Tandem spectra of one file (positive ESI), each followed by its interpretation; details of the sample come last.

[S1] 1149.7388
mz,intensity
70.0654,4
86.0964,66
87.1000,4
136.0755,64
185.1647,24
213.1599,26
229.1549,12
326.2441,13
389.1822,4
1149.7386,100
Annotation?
Fragments with one fitting formula: 86.0964 C5H12N+, 70.0654 C4H8N+. Commonly read as 86.0964 (leucine or isoleucine immonium), though other structures fit. Retention time: 492 s.

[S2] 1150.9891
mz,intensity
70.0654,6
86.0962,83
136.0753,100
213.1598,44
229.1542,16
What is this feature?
Fragments with one fitting formula: 86.0962 C5H12N+, 70.0654 C4H8N+. Commonly read as 86.0962 (leucine or isoleucine immonium), though other structures fit. Retention time: 495 s.

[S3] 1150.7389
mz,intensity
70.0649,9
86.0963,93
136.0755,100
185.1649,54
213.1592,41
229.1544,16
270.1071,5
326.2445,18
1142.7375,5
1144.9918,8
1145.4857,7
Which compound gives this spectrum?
Fragments with one fitting formula: 86.0963 C5H12N+, 70.0649 C4H8N+. Commonly read as 86.0963 (leucine or isoleucine immonium), though other structures fit. Retention time: 498 s.

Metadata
Organism or sample type: Orbicella faveolata
Instrument: impact II
Preparation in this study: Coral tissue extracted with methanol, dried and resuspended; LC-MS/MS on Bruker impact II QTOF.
Run details: setting: ECA; health: healthy (SCTLD absent); time: Fall; material: coral tissue extract
Dataset: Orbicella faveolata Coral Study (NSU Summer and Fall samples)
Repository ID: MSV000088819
